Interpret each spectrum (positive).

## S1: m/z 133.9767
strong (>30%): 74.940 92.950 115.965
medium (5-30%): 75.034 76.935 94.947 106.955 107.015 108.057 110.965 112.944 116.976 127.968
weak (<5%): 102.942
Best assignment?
Reads as inorganic or metal-containing ion. This scan alone may not settle the call. Confidence 0.78. Retention 374 s.

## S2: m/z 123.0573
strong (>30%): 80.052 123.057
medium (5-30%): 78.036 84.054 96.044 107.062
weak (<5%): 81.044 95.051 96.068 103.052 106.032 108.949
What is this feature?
Mass differences fit HNCO to 80.052, CH3NO to 78.036. Retention 354 s.

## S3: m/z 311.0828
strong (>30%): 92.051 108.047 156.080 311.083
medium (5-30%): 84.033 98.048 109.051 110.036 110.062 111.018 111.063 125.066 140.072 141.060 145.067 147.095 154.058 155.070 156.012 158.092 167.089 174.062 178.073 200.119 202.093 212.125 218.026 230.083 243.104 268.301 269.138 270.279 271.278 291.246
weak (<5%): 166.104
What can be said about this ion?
[M+H]+ of C12H14N4O4S, probably Sulfadimethoxine, COc1cc(NS(=O)(=O)c2ccc(N)cc2)nc(OC)n1. Confidence 0.81. Retention 345 s.
Peak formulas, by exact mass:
m/z 92.051 C6H6N+
m/z 108.047 C3H10NOS+
m/z 110.036 C4H4N3O+
m/z 111.018 C4H3N2O2+
m/z 140.072 C7H10NO2+
m/z 155.070 C8H11O3+
m/z 156.012 C6H6NO2S+
m/z 156.080 C11H10N+
m/z 158.092 C6H12N3O2+
m/z 167.089 C10H15S+
m/z 311.083 precursor
Candidates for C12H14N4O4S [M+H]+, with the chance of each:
Sulfadimethoxine, COc1cc(NS(=O)(=O)c2ccc(N)cc2)nc(OC)n1, p=0.81
Sulfadoxine, COc1ncnc(NS(=O)(=O)c2ccc(N)cc2)c1OC, p=0.08
sulphamoprine, COc1cc(OC)nc(NS(=O)(=O)c2ccc(N)cc2)n1, p=0.04
something else, p=0.07

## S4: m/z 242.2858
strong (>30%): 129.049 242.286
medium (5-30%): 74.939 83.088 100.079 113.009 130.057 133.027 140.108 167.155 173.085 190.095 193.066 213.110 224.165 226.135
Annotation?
Tentative composition C16H36N+. This scan alone may not settle the call. Retention 332 s.

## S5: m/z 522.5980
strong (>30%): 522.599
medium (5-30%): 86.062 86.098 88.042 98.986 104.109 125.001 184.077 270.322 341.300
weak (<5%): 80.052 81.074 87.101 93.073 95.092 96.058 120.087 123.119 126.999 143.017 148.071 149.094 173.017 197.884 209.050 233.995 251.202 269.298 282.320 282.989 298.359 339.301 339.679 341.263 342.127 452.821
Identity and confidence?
By mass alone: 86.062 C4H8NO+. Retention 290 s.

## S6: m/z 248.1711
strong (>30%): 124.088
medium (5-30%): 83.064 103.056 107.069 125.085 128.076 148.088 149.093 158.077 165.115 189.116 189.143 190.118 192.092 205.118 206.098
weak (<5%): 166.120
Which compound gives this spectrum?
Tentative composition C12H19N6+. The selected precursor is its M+1 isotope peak. Confidence 0.66. Retention 363 s.

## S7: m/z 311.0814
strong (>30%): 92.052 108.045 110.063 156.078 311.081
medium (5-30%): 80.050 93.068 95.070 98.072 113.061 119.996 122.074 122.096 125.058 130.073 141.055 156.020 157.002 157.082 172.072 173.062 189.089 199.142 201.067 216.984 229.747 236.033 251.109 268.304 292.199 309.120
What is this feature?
[M+H]+ of C12H14N4O4S, probably Sulfadimethoxine, COc1cc(NS(=O)(=O)c2ccc(N)cc2)nc(OC)n1. Class: Benzene and substituted derivatives. Confidence 0.79. Retention 310 s.
Peak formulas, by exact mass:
m/z 80.050 C5H6N+
m/z 92.052 C3H10NS+
m/z 93.068 C2H9N2O2+
m/z 98.072 C4H8N3+
m/z 108.045 C6H6NO+
m/z 113.061 C6H9O2+
m/z 122.096 C8H12N+
m/z 141.055 C7H9O3+
m/z 172.072 C6H10N3O3+
m/z 311.081 precursor
Candidates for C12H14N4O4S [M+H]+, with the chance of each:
Sulfadimethoxine, COc1cc(NS(=O)(=O)c2ccc(N)cc2)nc(OC)n1, p=0.79
sulphamoprine, COc1cc(OC)nc(NS(=O)(=O)c2ccc(N)cc2)n1, p=0.10
Sulfadoxine, COc1ncnc(NS(=O)(=O)c2ccc(N)cc2)c1OC, p=0.06
something else, p=0.05

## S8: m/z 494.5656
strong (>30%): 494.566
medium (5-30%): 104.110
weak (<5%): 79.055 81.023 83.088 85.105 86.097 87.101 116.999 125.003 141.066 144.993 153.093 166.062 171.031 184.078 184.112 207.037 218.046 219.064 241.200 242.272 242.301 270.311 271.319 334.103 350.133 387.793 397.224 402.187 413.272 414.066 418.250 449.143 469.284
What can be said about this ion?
Tentative composition C34H72N+. This scan alone may not settle the call. Retention 284 s.

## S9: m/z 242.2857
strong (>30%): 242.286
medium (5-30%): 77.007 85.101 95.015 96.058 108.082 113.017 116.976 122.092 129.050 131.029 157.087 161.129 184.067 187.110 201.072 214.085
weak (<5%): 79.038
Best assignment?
Tentative composition C16H36N+. This scan alone may not settle the call. Retention 365 s.

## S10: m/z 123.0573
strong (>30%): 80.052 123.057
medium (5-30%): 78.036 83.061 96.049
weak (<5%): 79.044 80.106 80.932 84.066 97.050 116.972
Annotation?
Mass differences fit HNCO to 80.052, CH3NO to 78.036. By mass alone: 83.061 C4H7N2+. Retention 303 s.

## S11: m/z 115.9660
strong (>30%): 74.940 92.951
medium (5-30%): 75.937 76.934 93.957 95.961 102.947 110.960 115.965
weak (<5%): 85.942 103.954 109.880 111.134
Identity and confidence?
Reads as inorganic or metal-containing ion. Confidence 0.80. Retention 374 s.

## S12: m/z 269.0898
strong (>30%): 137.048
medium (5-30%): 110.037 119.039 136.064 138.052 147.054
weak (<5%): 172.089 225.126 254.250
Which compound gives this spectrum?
[M+H]+ of C10H12N4O5, probably Inosine, O=c1nc[nH]c2c1ncn2C1OC(CO)C(O)C1O. Class: Purine nucleosides. Confidence 0.89. Retention 330 s.
Peak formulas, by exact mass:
m/z 147.054 C8H7N2O+
Candidates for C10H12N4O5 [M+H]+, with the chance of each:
Inosine, O=c1nc[nH]c2c1ncn2C1OC(CO)C(O)C1O, p=0.89
something else, p=0.11

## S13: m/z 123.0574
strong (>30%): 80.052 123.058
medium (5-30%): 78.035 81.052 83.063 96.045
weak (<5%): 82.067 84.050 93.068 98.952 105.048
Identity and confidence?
Mass differences fit HCN to 96.045, HNCO to 80.052, CH3NO to 78.035. Retention 327 s.

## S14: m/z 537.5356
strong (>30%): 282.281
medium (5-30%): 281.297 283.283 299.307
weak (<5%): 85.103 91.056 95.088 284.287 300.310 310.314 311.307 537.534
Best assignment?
Tentatively N-[2-(hexadecanoylamino)ethyl]hexadecanamide, CCCCCCCCCCCCCCCC(=O)NCCNC(=O)CCCCCCCCCCCCCCC or a related isomer (C34H68N2O2, [M+H]+). Class: Fatty Acyls. Confidence 0.68. Retention 324 s.
Peak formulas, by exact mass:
m/z 281.297 C18H37N2+
m/z 282.281 C18H36NO+
m/z 299.307 C18H39N2O+
m/z 537.534 precursor
Candidates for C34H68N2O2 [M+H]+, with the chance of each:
N-[2-(hexadecanoylamino)ethyl]hexadecanamide, CCCCCCCCCCCCCCCC(=O)NCCNC(=O)CCCCCCCCCCCCCCC, p=0.68
something else, p=0.32

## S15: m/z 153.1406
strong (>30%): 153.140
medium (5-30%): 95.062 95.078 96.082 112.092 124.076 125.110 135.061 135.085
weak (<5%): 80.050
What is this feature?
Tentative composition C9H17N2+. Retention 327 s.

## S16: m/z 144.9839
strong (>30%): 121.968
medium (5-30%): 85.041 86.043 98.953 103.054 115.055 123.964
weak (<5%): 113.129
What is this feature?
Tentative composition C5H2N2NaS+. This scan alone may not settle the call. Some main peaks are unassigned, so the spectrum may be mixed. Retention 346 s.

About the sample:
Sample origin: Mus musculus
MS platform: maXis
Health: chronic Trypanosoma cruzi infection (Chagas disease)
Material: heart tissue
Data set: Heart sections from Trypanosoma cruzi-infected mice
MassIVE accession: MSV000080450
